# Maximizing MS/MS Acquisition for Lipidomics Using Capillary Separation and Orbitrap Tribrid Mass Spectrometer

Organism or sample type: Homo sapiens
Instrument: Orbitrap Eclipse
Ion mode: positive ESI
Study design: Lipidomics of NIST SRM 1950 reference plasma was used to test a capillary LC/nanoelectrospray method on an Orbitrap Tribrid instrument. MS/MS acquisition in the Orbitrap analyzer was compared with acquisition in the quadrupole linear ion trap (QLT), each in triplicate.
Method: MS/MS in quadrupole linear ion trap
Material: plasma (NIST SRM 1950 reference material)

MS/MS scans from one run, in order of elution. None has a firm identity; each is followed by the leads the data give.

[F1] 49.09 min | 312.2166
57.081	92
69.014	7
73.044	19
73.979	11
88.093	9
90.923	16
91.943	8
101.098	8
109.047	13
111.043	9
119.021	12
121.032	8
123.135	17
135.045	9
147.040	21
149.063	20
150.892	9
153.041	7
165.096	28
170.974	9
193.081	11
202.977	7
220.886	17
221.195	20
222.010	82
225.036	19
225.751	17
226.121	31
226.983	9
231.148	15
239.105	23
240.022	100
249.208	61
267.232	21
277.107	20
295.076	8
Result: Best ion formula, uncertain: C17H30NO4+. A better scan would help confirm this. Some main peaks are unassigned, so the spectrum may be mixed.

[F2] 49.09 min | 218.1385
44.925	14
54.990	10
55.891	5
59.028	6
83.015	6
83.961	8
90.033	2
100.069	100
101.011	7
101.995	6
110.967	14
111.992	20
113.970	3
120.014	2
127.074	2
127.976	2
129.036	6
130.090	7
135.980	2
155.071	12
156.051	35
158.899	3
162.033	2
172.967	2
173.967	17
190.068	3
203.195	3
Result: Best ion formula, uncertain: C10H20NO4+. Some main peaks are unassigned, so the spectrum may be mixed.

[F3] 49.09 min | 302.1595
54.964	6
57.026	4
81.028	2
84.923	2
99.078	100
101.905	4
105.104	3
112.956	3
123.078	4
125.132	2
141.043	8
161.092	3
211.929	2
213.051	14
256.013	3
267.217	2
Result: The ion is C14H24NO6+. A better scan would help confirm this. Some main peaks are unassigned, so the spectrum may be mixed.

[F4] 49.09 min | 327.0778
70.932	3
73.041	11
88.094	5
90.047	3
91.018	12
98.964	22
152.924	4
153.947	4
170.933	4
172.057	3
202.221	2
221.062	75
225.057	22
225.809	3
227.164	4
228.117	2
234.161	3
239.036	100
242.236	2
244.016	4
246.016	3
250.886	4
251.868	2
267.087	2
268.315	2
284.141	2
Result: Tentative formulas, best first: C17H12FN2O4+ 0.33.

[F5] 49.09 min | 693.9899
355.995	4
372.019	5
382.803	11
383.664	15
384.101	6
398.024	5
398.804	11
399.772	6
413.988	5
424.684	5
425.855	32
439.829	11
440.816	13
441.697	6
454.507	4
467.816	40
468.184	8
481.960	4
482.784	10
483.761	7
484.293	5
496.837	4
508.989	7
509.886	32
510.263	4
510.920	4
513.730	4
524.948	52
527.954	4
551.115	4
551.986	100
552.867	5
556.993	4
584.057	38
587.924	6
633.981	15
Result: Reads as inorganic or metal-containing ion. Confidence 0.65.

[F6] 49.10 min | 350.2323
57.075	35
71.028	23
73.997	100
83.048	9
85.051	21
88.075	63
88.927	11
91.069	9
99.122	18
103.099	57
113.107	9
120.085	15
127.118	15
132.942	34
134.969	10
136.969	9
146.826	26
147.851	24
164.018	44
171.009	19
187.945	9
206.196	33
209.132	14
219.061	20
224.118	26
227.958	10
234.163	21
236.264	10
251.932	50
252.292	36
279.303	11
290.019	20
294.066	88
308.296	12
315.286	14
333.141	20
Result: Best ion formula, uncertain: C20H32NO4+. A better scan would help confirm this. Some main peaks are unassigned, so the spectrum may be mixed.

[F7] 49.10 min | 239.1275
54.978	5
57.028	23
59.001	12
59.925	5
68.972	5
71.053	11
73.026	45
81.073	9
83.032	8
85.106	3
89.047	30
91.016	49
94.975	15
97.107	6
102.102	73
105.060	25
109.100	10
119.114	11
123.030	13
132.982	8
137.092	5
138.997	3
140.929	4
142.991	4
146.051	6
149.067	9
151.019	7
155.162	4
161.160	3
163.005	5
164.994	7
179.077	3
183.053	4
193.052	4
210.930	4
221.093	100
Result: Best ion formula, uncertain: C13H19O4+. Another ion of the same compound would help confirm this. Some main peaks are unassigned, so the spectrum may be mixed.

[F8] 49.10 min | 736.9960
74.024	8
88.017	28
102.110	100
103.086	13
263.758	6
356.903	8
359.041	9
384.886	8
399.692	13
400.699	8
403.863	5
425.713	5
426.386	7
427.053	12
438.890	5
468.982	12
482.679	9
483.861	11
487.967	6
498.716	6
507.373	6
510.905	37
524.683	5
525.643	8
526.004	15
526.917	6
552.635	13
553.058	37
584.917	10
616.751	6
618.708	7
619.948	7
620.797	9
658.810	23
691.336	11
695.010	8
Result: Unassigned.

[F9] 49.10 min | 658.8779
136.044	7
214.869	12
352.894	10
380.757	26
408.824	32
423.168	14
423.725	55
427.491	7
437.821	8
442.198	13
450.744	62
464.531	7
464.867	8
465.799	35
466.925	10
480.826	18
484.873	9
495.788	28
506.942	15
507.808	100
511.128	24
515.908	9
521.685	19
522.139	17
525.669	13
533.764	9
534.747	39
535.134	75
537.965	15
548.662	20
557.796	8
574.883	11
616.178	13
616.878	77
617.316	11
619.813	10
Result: Reads as inorganic or metal-containing ion. Confidence 0.65.

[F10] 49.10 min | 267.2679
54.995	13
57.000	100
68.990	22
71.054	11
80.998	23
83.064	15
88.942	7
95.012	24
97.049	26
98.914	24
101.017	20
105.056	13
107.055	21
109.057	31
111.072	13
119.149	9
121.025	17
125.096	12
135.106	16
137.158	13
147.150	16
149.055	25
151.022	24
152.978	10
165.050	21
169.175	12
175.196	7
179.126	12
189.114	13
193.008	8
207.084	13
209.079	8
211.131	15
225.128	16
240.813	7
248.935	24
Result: Not annotated.

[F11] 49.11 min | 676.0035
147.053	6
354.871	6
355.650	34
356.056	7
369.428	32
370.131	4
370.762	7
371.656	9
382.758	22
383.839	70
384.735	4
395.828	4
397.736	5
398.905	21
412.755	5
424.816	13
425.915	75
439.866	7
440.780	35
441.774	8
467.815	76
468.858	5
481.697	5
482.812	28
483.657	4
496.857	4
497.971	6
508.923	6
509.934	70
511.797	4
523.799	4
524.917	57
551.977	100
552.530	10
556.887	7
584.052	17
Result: Reads as inorganic or metal-containing ion. Confidence 0.65.

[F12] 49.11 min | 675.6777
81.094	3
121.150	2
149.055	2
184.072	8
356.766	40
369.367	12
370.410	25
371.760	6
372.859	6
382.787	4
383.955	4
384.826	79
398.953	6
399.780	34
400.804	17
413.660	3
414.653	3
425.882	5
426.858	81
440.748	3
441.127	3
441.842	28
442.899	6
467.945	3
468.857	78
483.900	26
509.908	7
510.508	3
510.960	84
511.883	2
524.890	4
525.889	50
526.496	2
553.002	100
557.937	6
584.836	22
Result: Reads as inorganic or metal-containing ion. Confidence 0.65.

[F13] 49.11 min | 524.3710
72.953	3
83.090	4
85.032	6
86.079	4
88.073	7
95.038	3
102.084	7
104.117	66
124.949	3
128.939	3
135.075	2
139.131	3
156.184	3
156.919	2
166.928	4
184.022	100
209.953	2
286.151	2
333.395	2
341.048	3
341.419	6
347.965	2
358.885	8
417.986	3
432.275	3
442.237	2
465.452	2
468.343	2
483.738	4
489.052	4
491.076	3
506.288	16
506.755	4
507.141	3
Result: The ion is C26H55NO7P+. A better scan would help confirm this. Some main peaks are unassigned, so the spectrum may be mixed.

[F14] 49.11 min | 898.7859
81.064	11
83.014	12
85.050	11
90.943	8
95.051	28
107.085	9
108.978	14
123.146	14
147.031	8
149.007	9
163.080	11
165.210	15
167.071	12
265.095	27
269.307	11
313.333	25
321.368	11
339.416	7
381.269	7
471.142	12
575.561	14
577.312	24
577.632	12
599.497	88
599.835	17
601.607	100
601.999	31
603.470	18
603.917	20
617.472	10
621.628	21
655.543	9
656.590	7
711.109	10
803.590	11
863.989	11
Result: Best ion formula, uncertain: C57H104NO6+. Some main peaks are unassigned, so the spectrum may be mixed.

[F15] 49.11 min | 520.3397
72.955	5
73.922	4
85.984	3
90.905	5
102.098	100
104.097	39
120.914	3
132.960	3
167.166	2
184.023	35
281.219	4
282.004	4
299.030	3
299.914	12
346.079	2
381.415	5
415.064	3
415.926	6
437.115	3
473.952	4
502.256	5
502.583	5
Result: Best ion formula, uncertain: C26H51NO7P+. Some main peaks are unassigned, so the spectrum may be mixed.

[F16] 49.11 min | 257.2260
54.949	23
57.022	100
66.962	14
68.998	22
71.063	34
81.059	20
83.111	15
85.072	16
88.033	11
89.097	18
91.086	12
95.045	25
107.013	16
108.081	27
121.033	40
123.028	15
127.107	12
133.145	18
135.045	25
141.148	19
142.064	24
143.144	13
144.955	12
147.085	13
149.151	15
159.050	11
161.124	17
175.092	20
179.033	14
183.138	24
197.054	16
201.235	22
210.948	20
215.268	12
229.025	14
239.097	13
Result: No confident match or formula.
